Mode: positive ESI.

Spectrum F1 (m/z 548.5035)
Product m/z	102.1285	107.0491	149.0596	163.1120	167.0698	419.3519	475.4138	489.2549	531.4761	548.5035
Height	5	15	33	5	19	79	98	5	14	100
ion	-	C7H7O+	C9H9O2+	C11H15O+	C9H11O3+	C27H47O3+	C31H55O3+ loss of C4H11N	-	C35H63O3+ loss of NH3	precursor
Annotation: [M+NH4]+ of C35H62O3; probably Irganox 1076, CCCCCCCCCCCCCCCCCCOC(=O)CCc1cc(C(C)(C)C)c(O)c(C(C)(C)C)c1 or a near isomer. Retention time: 1006 s.
Structure candidates for C35H62O3 [M+NH4]+, most likely first: Irganox 1076, CCCCCCCCCCCCCCCCCCOC(=O)CCc1cc(C(C)(C)C)c(O)c(C(C)(C)C)c1 (0.43); octadecyl 3-(2,3-ditert-butyl-4-hydroxyphenyl)propanoate, CCCCCCCCCCCCCCCCCCOC(=O)CCc1ccc(O)c(C(C)(C)C)c1C(C)(C)C (0.03); something else (0.54)

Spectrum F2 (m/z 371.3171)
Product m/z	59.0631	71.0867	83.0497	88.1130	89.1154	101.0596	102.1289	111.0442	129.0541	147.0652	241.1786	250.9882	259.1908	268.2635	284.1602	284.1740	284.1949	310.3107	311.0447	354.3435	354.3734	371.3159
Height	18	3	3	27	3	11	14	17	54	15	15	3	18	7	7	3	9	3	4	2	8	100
ion	-	-	C5H7O+	-	-	C5H9O2+	-	C6H7O2+	C6H9O3+	C6H11O4+	-	-	C14H27O4+	-	-	-	-	-	-	-	-	precursor
Annotation: Best ion formula, uncertain: C22H43O4+. A better scan would help confirm this. Retention time: 1014 s.
Structure candidates for C22H42O4 [M+H]+, most likely first: Di(2-ethylhexyl) adipate, CCCCC(CC)COC(=O)CCCCC(=O)OCC(CC)CCCC (0.30); Dioctyl adipate, CCCCCCCCOC(=O)CCCCC(=O)OCCCCCCCC (0.06); something else (0.64)

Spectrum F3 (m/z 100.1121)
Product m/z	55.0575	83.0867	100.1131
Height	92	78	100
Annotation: Best ion formula, uncertain: C6H14N+. A better scan would help confirm this. Retention time: 1069 s.

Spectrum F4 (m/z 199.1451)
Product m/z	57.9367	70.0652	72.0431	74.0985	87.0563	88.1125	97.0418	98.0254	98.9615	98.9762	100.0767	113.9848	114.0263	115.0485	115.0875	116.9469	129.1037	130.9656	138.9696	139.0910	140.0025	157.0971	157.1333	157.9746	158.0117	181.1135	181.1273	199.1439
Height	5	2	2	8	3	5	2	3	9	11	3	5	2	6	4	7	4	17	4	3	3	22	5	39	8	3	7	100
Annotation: Best ion formula, uncertain: C10H19N2O2+. A better scan would help confirm this. Retention time: 1070 s.

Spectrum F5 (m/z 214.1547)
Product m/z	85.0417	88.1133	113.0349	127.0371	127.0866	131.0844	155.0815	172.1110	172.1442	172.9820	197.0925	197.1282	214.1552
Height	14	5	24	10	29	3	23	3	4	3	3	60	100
ion	-	-	C4H5N2O2+	-	C6H11N2O+ loss of C4H9NO	-	C7H11N2O2+ loss of C3H9N	-	C8H18N3O+ loss of C2H2O	-	-	C10H17N2O2+ loss of NH3	precursor
Annotation: Best ion formula, uncertain: C10H20N3O2+. Retention time: 1073 s.

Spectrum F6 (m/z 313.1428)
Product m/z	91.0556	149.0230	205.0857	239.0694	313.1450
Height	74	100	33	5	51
ion	-	C8H5O3+	C12H13O3+	C15H11O3+ loss of C4H10O	precursor
Annotation: [M+H]+ of C19H20O4; probably Benzyl butyl phthalate, CCCCOC(=O)c1ccccc1C(=O)OCc1ccccc1 or a near isomer. Class: Benzene and substituted derivatives. A better scan would help confirm this. Retention time: 1076 s.
Structure candidates for C19H20O4 [M+H]+, most likely first: Benzyl butyl phthalate, CCCCOC(=O)c1ccccc1C(=O)OCc1ccccc1 (0.80); something else (0.20)

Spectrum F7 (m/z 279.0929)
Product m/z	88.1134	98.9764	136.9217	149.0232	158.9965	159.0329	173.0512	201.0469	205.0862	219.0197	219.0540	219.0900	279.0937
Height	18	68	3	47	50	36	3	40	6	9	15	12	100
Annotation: The ion is C18H16OP+. Some main peaks are unassigned, so the spectrum may be mixed. Retention time: 1081 s.

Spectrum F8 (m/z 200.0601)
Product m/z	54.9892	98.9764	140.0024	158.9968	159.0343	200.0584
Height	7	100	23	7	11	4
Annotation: Likely calcium adduct ion: CaC7H14NO3+. Retention time: 1083 s.

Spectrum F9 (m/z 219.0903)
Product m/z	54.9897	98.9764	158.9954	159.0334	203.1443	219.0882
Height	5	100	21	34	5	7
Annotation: Likely metal adduct ion. Retention time: 1084 s.

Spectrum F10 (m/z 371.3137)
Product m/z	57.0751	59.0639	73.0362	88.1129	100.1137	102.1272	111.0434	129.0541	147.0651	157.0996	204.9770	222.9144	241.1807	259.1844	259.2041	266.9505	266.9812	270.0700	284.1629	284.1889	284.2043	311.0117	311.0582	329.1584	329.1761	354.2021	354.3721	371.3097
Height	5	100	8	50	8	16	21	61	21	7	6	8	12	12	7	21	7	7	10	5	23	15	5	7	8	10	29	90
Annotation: Fragments with one fitting formula: 102.1272 C6H16N+, 88.1129 C5H14N+. Retention time: 1084 s.

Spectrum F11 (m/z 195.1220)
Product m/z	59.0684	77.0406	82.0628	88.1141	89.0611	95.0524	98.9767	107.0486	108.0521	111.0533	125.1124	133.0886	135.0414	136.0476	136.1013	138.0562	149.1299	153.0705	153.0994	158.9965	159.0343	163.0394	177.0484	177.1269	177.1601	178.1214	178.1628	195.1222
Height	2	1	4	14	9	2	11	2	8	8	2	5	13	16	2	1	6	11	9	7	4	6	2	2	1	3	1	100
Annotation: Best ion formula, uncertain: C11H16NO2+. The selected precursor is its M+1 isotope peak. Retention time: 1088 s.

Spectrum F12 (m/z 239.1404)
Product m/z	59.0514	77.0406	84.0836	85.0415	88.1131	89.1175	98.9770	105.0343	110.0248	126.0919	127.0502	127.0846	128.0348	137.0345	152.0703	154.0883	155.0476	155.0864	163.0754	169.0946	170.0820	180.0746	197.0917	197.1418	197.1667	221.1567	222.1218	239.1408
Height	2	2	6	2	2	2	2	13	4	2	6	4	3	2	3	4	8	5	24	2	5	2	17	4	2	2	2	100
ion	-	-	-	-	C5H14N+	-	-	C7H5O+	C5H4NO2+	C7H12NO+	C5H7N2O2+	-	C5H6NO3+	C6H5N2O2+	C8H10NO2+ loss of C4H9NO	-	-	-	C10H11O2+ loss of C2H8N2O	-	C8H12NO3+ loss of C4H7N	-	C9H13N2O3+ loss of C3H6	-	-	-	-	precursor
Annotation: Best ion formula, uncertain: C12H19N2O3+. This spectrum alone may not be enough to confirm it. Retention time: 1089 s.
Structure candidates for C12H15NO3 [M+NH4]+, most likely first: Carbofuran, CNC(=O)Oc1cccc2c1OC(C)(C)C2 (0.19); something else (0.81)

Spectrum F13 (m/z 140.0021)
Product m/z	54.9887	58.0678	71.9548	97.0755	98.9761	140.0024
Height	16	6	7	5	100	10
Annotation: Likely inorganic or metal-containing ion. Retention time: 1090 s.

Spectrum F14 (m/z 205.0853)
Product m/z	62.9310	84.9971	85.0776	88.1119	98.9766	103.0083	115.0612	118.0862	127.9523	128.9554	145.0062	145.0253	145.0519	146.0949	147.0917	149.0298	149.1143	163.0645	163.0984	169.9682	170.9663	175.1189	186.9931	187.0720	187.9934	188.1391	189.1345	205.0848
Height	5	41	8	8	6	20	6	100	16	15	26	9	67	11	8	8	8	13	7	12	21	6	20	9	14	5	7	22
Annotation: Likely calcium adduct ion: CaC6H17N2O3+. A better scan would help confirm this. Retention time: 1091 s.

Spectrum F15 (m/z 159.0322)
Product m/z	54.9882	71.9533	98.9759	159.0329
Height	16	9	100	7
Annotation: Likely inorganic or metal-containing ion. Retention time: 1093 s.

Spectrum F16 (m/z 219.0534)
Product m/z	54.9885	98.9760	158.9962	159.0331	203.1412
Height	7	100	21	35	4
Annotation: Likely metal adduct ion. Retention time: 1094 s.

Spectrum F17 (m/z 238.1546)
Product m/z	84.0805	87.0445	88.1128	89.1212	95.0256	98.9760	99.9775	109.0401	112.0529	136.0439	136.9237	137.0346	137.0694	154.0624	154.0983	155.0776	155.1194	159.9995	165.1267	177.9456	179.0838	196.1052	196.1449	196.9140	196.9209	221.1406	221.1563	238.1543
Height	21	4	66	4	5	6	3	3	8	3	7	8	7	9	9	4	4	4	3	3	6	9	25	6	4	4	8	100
ion	C5H10N+	C4H7O2+	C5H14N+	-	-	-	-	C5H5N2O+	-	-	-	C6H5N2O2+	-	-	C7H12N3O+ loss of C5H8O	-	-	-	-	-	-	-	C10H18N3O+ loss of C2H2O	-	-	-	-	precursor
Annotation: Best ion formula, uncertain: C12H20N3O2+. Another ion of the same compound would help confirm this. Retention time: 1095 s.

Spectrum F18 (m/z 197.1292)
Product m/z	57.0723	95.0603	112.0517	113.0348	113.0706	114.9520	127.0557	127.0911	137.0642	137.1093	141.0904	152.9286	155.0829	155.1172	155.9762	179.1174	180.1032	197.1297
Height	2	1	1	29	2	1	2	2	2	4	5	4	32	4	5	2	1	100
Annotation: Best ion formula, uncertain: C10H17N2O2+. A better scan would help confirm this. Retention time: 1103 s.

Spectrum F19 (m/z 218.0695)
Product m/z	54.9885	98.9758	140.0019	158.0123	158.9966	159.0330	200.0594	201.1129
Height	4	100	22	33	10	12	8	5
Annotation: Likely calcium adduct ion: CaC7H16NO4+. Retention time: 1109 s.

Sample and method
Source: Homo sapiens
Material: plasma
Method: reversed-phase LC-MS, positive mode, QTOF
Clinical group: healthy control
Treatment: rest
Data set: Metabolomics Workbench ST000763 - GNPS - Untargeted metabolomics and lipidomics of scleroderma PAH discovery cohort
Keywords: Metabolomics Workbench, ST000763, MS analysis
